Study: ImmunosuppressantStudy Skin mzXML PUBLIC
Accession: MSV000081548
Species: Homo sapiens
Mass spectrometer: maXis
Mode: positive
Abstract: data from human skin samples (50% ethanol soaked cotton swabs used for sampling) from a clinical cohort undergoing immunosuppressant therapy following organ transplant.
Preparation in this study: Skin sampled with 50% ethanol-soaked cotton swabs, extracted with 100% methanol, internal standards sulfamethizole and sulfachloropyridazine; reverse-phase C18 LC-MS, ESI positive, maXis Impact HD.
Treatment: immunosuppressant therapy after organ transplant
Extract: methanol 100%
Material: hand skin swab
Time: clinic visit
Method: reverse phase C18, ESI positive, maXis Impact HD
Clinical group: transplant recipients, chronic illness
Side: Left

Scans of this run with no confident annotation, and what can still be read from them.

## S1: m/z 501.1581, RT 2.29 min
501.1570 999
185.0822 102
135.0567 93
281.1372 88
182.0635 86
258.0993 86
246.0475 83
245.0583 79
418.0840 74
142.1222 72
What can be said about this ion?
Tentative composition C20H30NaO13+. This scan alone may not settle the call.

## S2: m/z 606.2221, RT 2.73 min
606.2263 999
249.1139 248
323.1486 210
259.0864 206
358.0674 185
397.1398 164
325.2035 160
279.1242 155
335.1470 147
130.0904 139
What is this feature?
Tentative composition C28H38NaO13+. The selected precursor is its M+1 isotope peak.

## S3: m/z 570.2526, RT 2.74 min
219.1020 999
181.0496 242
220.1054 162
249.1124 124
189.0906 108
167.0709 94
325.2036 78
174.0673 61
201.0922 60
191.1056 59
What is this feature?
Fragments: 249.1124 C14H17O4+, 219.1020 C13H15O3+, 181.0496 C9H9O4+. [M+NH4]+ of C27H36O12; a weak lead is 5'-Methoxyisolariciresinol 3alpha-O-beta-glucopyranoside, COc1cc2c(cc1O)C(c1cc(OC)c(O)c(OC)c1)C(COC1OC(CO)C(O)C(O)C1O)C(CO)C2 or something close to it. Class: Lignan glycosides.
Structure candidates for C27H36O12 [M+NH4]+, most likely first: 5'-Methoxyisolariciresinol 3alpha-O-beta-glucopyranoside, COc1cc2c(cc1O)C(c1cc(OC)c(O)c(OC)c1)C(COC1OC(CO)C(O)C(O)C1O)C(CO)C2 0.17 | Lyoniside, COc1cc(C2c3c(cc(OC)c(O)c3OC)CC(CO)C2COC2OCC(O)C(O)C2O)cc(OC)c1O 0.13 | other 0.70

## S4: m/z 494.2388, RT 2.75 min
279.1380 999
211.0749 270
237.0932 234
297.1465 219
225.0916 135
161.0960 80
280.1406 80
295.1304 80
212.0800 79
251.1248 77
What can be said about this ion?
C25H36NO9+; most likely C25H32O9 as [M+NH4]+. No structure assigned. Much of the strong signal is not assigned to this ion.

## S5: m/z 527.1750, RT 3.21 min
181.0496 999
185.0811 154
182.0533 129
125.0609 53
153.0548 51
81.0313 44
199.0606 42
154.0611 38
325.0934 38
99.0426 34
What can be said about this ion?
[M+H]+ of C24H30O13; a weak lead is COc1cc(C(=O)OCC2OC(Oc3cc(OC)c(OC)c(OC)c3)C(O)C(O)C2O)cc(OC)c1O or something close to it. Class: Tannins.
Structure candidates for C24H30O13 [M+H]+, most likely first: COc1cc(C(=O)OCC2OC(Oc3cc(OC)c(OC)c(OC)c3)C(O)C(O)C2O)cc(OC)c1O 0.12 | COc1cc(OC)c(OC2OC(COC(=O)c3cc(OC)c(O)c(OC)c3)C(O)C(O)C2O)c(OC)c1 (in silico) 0.04 | other 0.84

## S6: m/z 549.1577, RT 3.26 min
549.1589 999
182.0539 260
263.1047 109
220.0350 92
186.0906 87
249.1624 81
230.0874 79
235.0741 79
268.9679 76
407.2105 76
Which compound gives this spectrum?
Tentative composition C24H30NaO13+. This scan alone may not settle the call.

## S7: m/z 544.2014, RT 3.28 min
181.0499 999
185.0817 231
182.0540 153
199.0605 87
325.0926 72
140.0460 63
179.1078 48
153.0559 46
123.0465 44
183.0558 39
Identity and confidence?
Main product ions: 325.0926 C15H17O8+, 199.0605 C9H11O5+, 185.0817 C9H13O4+, 181.0499 C9H9O4+, 179.1078 C11H15O2+. [M+NH4]+ of C24H30O13; a weak lead is COc1cc(C(=O)OCC2OC(Oc3cc(OC)c(OC)c(OC)c3)C(O)C(O)C2O)cc(OC)c1O or something close to it. Class: Tannins.
Structure candidates for C24H30O13 [M+NH4]+, most likely first: COc1cc(C(=O)OCC2OC(Oc3cc(OC)c(OC)c(OC)c3)C(O)C(O)C2O)cc(OC)c1O 0.38 | other 0.62

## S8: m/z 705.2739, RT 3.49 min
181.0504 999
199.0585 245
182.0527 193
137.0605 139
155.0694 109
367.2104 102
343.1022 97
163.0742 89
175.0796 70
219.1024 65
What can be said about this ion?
C35H45O15+; most likely C35H44O15 as [M+H]+. No structure assigned. Class: Lignan glycosides. This scan alone may not settle the call.
Structure candidates for C35H44O15 [M+H]+, most likely first: COc1cc(CC(CO)C(CO)Cc2ccc(OC3OC(COC(=O)c4cc(OC)c(O)c(OC)c4)C(O)C(O)C3O)c(OC)c2)ccc1O (in silico) 0.17 | other 0.83

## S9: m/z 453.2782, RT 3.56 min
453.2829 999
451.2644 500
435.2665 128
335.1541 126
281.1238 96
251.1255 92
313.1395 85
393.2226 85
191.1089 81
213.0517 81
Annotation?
Mass differences fit H2O to 435.2665.

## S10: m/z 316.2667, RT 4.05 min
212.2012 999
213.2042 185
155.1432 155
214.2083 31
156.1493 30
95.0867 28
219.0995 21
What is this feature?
Candidate ion formulas, none certain: C18H38NOS+ (43% of fragment height).

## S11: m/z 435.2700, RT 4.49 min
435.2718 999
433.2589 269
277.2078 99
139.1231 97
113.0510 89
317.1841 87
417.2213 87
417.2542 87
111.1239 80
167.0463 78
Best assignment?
Small ions: 139.1231 C8H15N2+.

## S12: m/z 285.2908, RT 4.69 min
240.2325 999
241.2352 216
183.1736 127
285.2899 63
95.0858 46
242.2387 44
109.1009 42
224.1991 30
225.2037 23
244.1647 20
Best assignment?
Mass differences fit C2H7N to 240.2325. C17H37N2O+; most likely C17H36N2O as [M+H]+. No structure assigned. This scan alone may not settle the call.
Structure candidates for C17H36N2O [M+H]+, most likely first: N-[2-(dimethylamino)ethyl]tridecanamide, CCCCCCCCCCCCC(=O)NCCN(C)C 0.14 | N-[3-(Dimethylamino)propyl]dodecanamide, CCCCCCCCCCCC(=O)NCCCN(C)C 0.08 | N-[3-(ethylamino)propyl]dodecanamide, CCCCCCCCCCCC(=O)NCCCNCC 0.08 | other 0.70

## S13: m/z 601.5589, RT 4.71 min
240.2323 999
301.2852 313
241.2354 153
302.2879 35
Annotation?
Tentative composition C34H73N4O4+.
Structure candidates for C17H36N2O2 [2M+H]+, most likely first: lauramidopropyl dimethylamine oxide, CCCCCCCCCCCC(=O)NCCC[N+](C)(C)[O-] 0.30 | other 0.70

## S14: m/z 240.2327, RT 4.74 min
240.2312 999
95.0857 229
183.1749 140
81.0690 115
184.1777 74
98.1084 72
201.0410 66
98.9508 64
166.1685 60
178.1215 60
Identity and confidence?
Fragments: 183.1749 C12H23O+, 95.0857 C7H11+, 81.0690 C6H9+. Tentative composition C15H30NO+.

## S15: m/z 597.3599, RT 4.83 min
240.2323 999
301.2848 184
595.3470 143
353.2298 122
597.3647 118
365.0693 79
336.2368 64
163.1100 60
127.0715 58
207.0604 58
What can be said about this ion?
No annotation.

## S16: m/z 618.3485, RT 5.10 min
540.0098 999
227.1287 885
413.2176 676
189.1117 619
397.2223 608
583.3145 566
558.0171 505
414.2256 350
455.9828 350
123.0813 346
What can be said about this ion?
Mass differences fit H2O + NH3 to 583.3145. Fragment formulas: 413.2176 C21H33O8+, 227.1287 C12H19O4+, 189.1117 C9H17O4+. Tentative composition C30H52NO12+.

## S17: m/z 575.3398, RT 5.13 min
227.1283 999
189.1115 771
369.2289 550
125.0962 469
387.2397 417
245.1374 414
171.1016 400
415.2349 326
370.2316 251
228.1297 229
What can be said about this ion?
Assigned ions: 369.2289 C20H33O6+, 227.1283 C12H19O4+, 189.1115 C9H17O4+. Tentative composition C29H51O11+.

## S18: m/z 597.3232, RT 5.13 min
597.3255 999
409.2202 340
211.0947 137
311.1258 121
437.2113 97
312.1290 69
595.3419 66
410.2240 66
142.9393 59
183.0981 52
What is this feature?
Tentative composition C29H50NaO11+.

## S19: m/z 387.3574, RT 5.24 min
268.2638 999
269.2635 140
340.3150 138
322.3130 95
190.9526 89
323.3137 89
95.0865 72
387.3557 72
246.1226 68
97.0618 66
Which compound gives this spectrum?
[M]+ of C22H47N2O3; a weak lead is CCCCCCCCCCCCCC(=O)NCCC[N+](C)(C)CC(O)CO or something close to it. This scan alone may not settle the call.
Structure candidates for C22H47N2O3 [M]+, most likely first: CCCCCCCCCCCCCC(=O)NCCC[N+](C)(C)CC(O)CO 0.55 | other 0.45

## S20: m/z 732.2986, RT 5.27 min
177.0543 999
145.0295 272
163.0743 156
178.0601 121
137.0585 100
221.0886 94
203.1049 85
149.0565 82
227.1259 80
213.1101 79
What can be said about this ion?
C40H46NO12+; most likely C40H42O12 as [M+NH4]+. No structure assigned. This scan alone may not settle the call.
Structure candidates for C40H42O12 [M+NH4]+, most likely first: COc1cc(C=CC(=O)OCC(Cc2ccc(O)c(OC)c2)C(COC(=O)C=Cc2ccc(O)c(OC)c2)Cc2ccc(O)c(OC)c2)ccc1O 0.27 | COc1ccc(C=CC(=O)OCC(Cc2ccc(O)c(OC)c2)C(COC(=O)C=Cc2ccc(O)c(OC)c2)Cc2ccc(O)c(OC)c2)cc1O 0.16 | COc1cc(C=CC(=O)Oc2ccc(CC(CO)C(CO)Cc3ccc(OC(=O)C=Cc4ccc(O)c(OC)c4)c(OC)c3)cc2OC)ccc1O 0.04 | other 0.53

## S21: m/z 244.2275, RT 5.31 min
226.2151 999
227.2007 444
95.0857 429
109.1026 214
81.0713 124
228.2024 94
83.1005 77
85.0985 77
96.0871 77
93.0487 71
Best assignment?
Mass differences fit NH3 to 227.2007. Composition C14H30NO2+; not identified further. This scan alone may not settle the call.

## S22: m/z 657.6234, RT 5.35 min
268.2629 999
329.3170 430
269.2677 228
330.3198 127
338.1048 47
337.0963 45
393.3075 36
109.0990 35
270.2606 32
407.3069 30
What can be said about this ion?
Main product ions: 329.3170 C19H41N2O2+, 268.2629 C17H34NO+. Tentative composition C38H81N4O4+.
Structure candidates for C19H40N2O2 [2M+H]+, most likely first: N,N-dimethyl-3-(tetradecanoylamino)propan-1-amine oxide, CCCCCCCCCCCCCC(=O)NCCC[N+](C)(C)[O-] 0.30 | other 0.70

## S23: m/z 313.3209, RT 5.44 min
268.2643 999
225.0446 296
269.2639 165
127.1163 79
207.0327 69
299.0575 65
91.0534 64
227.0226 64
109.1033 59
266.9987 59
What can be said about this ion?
Mass differences fit C2H7N to 268.2643. C19H41N2O+; most likely C19H40N2O as [M+H]+. No structure assigned.

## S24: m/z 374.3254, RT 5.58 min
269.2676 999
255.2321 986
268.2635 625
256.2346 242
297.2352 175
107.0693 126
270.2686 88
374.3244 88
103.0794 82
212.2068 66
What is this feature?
Fragment formulas: 268.2635 C17H34NO+, 255.2321 C16H31O2+. Tentative composition C21H44NO4+.

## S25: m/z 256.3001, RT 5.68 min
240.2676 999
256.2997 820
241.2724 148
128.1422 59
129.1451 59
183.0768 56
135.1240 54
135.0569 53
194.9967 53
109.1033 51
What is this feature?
Tentative composition C17H38N+. This scan alone may not settle the call.

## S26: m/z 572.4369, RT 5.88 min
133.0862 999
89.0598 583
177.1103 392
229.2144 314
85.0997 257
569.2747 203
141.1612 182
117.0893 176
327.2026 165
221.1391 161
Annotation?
[M+NH4]+ of C28H58O10; a weak lead is CCCCCCCCCCOCCOCCOCCOCCOCCOCCOCCOCCOCCO or something close to it.

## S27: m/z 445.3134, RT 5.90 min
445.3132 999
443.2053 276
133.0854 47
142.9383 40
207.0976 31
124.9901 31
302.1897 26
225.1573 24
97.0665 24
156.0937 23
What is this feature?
Tentative composition C22H46NaO7+. This ion alone may not settle the call.

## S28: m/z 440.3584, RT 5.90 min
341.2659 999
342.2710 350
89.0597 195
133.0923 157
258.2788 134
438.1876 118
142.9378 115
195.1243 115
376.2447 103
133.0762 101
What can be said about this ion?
Tentative composition C22H50NO7+. This scan alone may not settle the call.

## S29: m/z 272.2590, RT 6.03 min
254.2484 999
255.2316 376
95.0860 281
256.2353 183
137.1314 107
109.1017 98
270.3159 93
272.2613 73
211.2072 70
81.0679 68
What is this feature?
Mass differences fit NH3 to 255.2316, H2O to 254.2484. Assigned ions: 255.2316 C16H31O2+, 254.2484 C16H32NO+, 109.1017 C8H13+, 95.0860 C7H11+. C16H34NO2+; most likely C16H33NO2 as [M+H]+. No structure assigned.
Structure candidates for C16H33NO2 [M+H]+, most likely first: Myristoyl Ethanolamide, CCCCCCCCCCCCCC(=O)NCCO 0.30 | N-(1-hydroxyethyl)tetradecanamide, CCCCCCCCCCCCCC(=O)NC(C)O 0.03 | N-(3-hydroxypropyl)tridecanamide, CCCCCCCCCCCCC(=O)NCCCO 0.03 | other 0.64

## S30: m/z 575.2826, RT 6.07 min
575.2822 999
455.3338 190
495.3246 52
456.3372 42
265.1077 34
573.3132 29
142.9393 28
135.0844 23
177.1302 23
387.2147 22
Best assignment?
Tentative composition C29H44NaO10+. This scan alone may not settle the call.

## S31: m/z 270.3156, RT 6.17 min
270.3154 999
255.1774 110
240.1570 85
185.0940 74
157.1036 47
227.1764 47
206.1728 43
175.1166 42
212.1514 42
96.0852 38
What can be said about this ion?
Tentative composition C18H40N+.

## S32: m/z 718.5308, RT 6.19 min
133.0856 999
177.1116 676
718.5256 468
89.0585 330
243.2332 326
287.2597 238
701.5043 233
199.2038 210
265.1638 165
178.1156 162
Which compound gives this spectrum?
Mass differences fit NH3 to 701.5043. [M+NH4]+ of C35H72O13; a weak lead is CCCCCCCCCCCOCCOCCOCCOCCOCCOCCOCCOCCOCCOCCOCCOCCO or something close to it. Class: Organooxygen compounds.
Structure candidates for C35H72O13 [M+NH4]+, most likely first: CCCCCCCCCCCOCCOCCOCCOCCOCCOCCOCCOCCOCCOCCOCCOCCO 0.43 | other 0.57

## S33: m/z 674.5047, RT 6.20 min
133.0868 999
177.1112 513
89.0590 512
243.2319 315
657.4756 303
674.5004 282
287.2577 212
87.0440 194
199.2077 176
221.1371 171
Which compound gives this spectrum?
Mass differences fit NH3 to 657.4756. [M+NH4]+ of C33H68O12; a weak lead is CCCCCCCCCCCOCCOCCOCCOCCOCCOCCOCCOCCOCCOCCOCCO or something close to it. Class: Organooxygen compounds.
Structure candidates for C33H68O12 [M+NH4]+, most likely first: CCCCCCCCCCCOCCOCCOCCOCCOCCOCCOCCOCCOCCOCCOCCO 0.53 | other 0.47

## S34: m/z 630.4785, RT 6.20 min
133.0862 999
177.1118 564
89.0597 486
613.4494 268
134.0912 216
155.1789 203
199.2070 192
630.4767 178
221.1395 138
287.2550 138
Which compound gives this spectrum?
Fragment formulas: 177.1118 C8H17O4+, 133.0862 C6H13O3+, 89.0597 C4H9O2+. C31H68NO11+; most likely C31H64O11 as [M+NH4]+. No structure assigned. Class: Organooxygen compounds.
Structure candidates for C31H64O11 [M+NH4]+, most likely first: CCCCCCCCCCCOCCOCCOCCOCCOCCOCCOCCOCCOCCOCCO 0.48 | other 0.52
